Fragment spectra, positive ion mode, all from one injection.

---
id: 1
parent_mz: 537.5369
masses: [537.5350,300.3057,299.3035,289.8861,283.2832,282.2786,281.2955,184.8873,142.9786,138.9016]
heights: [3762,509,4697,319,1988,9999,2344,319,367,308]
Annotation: [M+H]+ of C34H68N2O2; a weak lead is N-[2-(hexadecanoylamino)ethyl]hexadecanamide, CCCCCCCCCCCCCCCC(=O)NCCNC(=O)CCCCCCCCCCCCCCC or something close to it. Likely class: Fatty Acyls. A better scan would help confirm this. RT = 7.5 min.
Peak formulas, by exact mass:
- 281.2955 C18H37N2+
- 282.2786 C18H36NO+
- 299.3035 C18H39N2O+
- 537.5350 C34H69N2O2+ (precursor)
Structure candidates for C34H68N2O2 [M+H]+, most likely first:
- N-[2-(hexadecanoylamino)ethyl]hexadecanamide, CCCCCCCCCCCCCCCC(=O)NCCNC(=O)CCCCCCCCCCCCCCC (63%)
- not listed (37%)

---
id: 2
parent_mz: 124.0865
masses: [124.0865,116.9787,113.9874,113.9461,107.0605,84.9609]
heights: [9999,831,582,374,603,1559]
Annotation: Best ion formula, uncertain: C6H10N3+. RT = 6.0 min

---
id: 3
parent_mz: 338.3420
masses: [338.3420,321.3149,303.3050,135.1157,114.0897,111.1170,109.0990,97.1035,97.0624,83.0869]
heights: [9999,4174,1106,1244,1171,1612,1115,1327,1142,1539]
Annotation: A weak lead: FA 22:1 amide, C22H43NO, [M+H]+. RT = 7.8 min.
Peak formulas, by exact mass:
- 111.1170 C8H15+
- 135.1157 C10H15+
- 303.3050 C22H39+ (loss of H2O + NH3)
- 321.3149 C22H41O+ (loss of NH3)
- 338.3420 C22H44NO+ (precursor)

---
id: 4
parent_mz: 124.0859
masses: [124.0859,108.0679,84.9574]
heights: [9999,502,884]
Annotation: The ion is C6H10N3+. A better scan would help confirm this. RT = 6.0 min

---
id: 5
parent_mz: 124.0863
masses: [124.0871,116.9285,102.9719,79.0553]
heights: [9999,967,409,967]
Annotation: The ion is C6H10N3+. A better scan would help confirm this. RT = 5.5 min

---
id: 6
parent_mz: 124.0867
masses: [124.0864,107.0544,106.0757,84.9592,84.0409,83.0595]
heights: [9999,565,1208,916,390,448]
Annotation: Best ion formula, uncertain: C6H10N3+. RT = 6.1 min

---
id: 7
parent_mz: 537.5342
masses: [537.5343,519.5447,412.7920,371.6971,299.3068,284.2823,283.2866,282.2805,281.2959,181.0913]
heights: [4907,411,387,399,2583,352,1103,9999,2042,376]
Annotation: [M+H]+ of C34H68N2O2; a weak lead is N-[2-(hexadecanoylamino)ethyl]hexadecanamide, CCCCCCCCCCCCCCCC(=O)NCCNC(=O)CCCCCCCCCCCCCCC or something close to it. Likely class: Fatty Acyls. A better scan would help confirm this. RT = 7.5 min.
Peak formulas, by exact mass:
- 281.2959 C18H37N2+
- 282.2805 C18H36NO+
- 299.3068 C18H39N2O+
- 537.5343 C34H69N2O2+ (precursor)
Structure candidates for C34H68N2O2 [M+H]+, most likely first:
- N-[2-(hexadecanoylamino)ethyl]hexadecanamide, CCCCCCCCCCCCCCCC(=O)NCCNC(=O)CCCCCCCCCCCCCCC (63%)
- not listed (37%)

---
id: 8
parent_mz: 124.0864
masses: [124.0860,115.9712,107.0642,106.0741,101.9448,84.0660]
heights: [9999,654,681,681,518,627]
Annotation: Best ion formula, uncertain: C6H10N3+. RT = 6.2 min

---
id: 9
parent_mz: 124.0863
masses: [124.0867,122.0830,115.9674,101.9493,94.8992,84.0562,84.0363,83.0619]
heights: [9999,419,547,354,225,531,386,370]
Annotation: Best ion formula, uncertain: C6H10N3+. RT = 6.9 min

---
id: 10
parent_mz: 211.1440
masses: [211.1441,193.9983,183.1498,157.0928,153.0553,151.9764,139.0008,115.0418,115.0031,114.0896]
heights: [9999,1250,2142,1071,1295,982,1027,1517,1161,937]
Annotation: Ion C11H19N2O2+, likely [M+H]+ of C11H18N2O2; structure open. RT = 6.3 min

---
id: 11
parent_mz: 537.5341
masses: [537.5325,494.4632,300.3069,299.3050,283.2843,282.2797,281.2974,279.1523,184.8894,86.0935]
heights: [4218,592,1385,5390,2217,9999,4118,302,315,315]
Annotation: [M+H]+ of C34H68N2O2; a weak lead is N-[2-(hexadecanoylamino)ethyl]hexadecanamide, CCCCCCCCCCCCCCCC(=O)NCCNC(=O)CCCCCCCCCCCCCCC or something close to it. Likely class: Fatty Acyls. A better scan would help confirm this. RT = 7.5 min.
Peak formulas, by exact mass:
- 282.2797 C18H36NO+
- 299.3050 C18H39N2O+
- 537.5325 C34H69N2O2+ (precursor)
Structure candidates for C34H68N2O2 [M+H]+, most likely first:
- N-[2-(hexadecanoylamino)ethyl]hexadecanamide, CCCCCCCCCCCCCCCC(=O)NCCNC(=O)CCCCCCCCCCCCCCC (63%)
- not listed (37%)

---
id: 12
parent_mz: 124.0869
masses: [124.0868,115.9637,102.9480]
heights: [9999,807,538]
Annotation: Best ion formula, uncertain: C6H10N3+. A better scan would help confirm this. RT = 6.6 min

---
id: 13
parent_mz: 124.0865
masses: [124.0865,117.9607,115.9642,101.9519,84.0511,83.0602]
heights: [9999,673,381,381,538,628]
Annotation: The ion is C6H10N3+. RT = 6.8 min

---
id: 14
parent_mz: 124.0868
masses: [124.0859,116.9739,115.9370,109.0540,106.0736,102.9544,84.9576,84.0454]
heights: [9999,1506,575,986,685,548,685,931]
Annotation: The ion is C6H10N3+. A better scan would help confirm this. RT = 5.4 min

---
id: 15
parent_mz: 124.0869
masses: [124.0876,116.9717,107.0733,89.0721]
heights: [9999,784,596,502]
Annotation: Best ion formula, uncertain: C6H10N3+. RT = 6.1 min

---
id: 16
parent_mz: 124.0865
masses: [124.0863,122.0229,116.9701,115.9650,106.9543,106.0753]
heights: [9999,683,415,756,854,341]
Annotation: Best ion formula, uncertain: C6H10N3+. RT = 6.4 min

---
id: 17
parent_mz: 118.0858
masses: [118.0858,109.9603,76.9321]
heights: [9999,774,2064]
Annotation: The ion is C5H12NO2+. A better scan would help confirm this. RT = 5.9 min

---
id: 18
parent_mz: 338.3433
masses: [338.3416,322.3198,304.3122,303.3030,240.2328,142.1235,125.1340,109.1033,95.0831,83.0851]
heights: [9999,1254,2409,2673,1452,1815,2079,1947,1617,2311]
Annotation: Ion C22H44NO+, likely [M+H]+ of C22H43NO; structure open. RT = 7.7 min

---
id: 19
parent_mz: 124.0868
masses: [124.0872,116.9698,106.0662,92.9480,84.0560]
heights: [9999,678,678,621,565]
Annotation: Ion C6H10N3+, likely [M+H]+ of C6H9N3; structure open. RT = 6.5 min

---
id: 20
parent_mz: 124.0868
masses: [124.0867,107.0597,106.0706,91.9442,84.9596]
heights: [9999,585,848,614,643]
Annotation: Ion C6H10N3+, likely [M+H]+ of C6H9N3; structure open. RT = 5.7 min

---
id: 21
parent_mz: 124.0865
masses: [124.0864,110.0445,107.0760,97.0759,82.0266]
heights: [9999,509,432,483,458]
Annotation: Best ion formula, uncertain: C6H10N3+. RT = 6.5 min

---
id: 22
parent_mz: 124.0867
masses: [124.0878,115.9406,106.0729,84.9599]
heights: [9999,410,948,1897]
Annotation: Ion C6H10N3+, likely [M+H]+ of C6H9N3; structure open. RT = 5.3 min

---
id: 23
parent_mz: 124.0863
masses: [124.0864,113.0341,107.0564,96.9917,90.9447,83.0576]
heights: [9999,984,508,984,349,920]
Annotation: Best ion formula, uncertain: C6H10N3+. RT = 5.7 min

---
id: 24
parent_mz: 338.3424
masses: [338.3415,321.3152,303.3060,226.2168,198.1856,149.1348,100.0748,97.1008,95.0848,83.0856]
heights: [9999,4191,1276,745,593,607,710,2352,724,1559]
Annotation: A weak lead: FA 22:1 amide, C22H43NO, [M+H]+. RT = 7.7 min.
Peak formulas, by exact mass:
- 83.0856 C6H11+
- 95.0848 C7H11+
- 97.1008 C7H13+
- 100.0748 C5H10NO+
- 198.1856 C12H24NO+ (loss of C10H20)
- 226.2168 C14H28NO+ (loss of C8H16)
- 303.3060 C22H39+ (loss of H2O + NH3)
- 321.3152 C22H41O+ (loss of NH3)
- 338.3415 C22H44NO+ (precursor)

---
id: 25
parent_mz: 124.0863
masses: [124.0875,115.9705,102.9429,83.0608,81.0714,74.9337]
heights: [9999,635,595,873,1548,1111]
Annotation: Best ion formula, uncertain: C6H10N3+. A better scan would help confirm this. RT = 5.8 min

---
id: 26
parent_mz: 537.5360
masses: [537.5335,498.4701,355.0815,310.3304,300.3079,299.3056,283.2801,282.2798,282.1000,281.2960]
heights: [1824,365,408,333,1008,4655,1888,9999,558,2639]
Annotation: [M+H]+ of C34H68N2O2; a weak lead is N-[2-(hexadecanoylamino)ethyl]hexadecanamide, CCCCCCCCCCCCCCCC(=O)NCCNC(=O)CCCCCCCCCCCCCCC or something close to it. Likely class: Fatty Acyls. A better scan would help confirm this. RT = 7.4 min.
Peak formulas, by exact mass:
- 281.2960 C18H37N2+
- 282.2798 C18H36NO+
- 299.3056 C18H39N2O+
- 537.5335 C34H69N2O2+ (precursor)
Structure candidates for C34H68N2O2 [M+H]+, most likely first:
- N-[2-(hexadecanoylamino)ethyl]hexadecanamide, CCCCCCCCCCCCCCCC(=O)NCCNC(=O)CCCCCCCCCCCCCCC (63%)
- not listed (37%)

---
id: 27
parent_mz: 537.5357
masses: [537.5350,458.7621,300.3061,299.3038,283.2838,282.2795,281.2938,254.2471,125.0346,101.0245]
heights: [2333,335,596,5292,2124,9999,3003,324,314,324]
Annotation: [M+H]+ of C34H68N2O2; a weak lead is N-[2-(hexadecanoylamino)ethyl]hexadecanamide, CCCCCCCCCCCCCCCC(=O)NCCNC(=O)CCCCCCCCCCCCCCC or something close to it. Likely class: Fatty Acyls. RT = 7.4 min.
Peak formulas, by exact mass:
- 281.2938 C18H37N2+
- 282.2795 C18H36NO+
- 299.3038 C18H39N2O+
- 537.5350 C34H69N2O2+ (precursor)
Structure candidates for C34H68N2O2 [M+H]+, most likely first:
- N-[2-(hexadecanoylamino)ethyl]hexadecanamide, CCCCCCCCCCCCCCCC(=O)NCCNC(=O)CCCCCCCCCCCCCCC (66%)
- not listed (34%)

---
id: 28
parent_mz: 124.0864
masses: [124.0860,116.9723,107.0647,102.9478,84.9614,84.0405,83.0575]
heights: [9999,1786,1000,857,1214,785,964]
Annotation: The ion is C6H10N3+. A better scan would help confirm this. RT = 6.4 min

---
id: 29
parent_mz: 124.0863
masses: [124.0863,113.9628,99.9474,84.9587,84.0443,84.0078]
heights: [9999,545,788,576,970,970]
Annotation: Best ion formula, uncertain: C6H10N3+. RT = 6.0 min

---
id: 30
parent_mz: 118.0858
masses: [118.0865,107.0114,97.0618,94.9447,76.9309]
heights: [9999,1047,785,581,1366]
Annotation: Best ion formula, uncertain: C5H12NO2+. RT = 5.5 min

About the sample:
Species named by the depositors: Homo sapiens
Mass spectrometer: maXis
Study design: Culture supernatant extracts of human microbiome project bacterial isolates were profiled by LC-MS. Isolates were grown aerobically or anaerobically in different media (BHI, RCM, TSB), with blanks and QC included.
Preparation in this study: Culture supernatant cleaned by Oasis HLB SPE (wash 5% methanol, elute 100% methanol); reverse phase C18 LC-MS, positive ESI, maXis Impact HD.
Strain: Lactobacillus jensenii EX849587VC06
Medium: tryptic soy broth
Material: culture supernatant
Setting: anaerobic
Method: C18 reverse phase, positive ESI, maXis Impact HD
Extract: SPE, 100% methanol elution
Data set: HMP cultures full set
Tags: bacteria, cultures, gut
MassIVE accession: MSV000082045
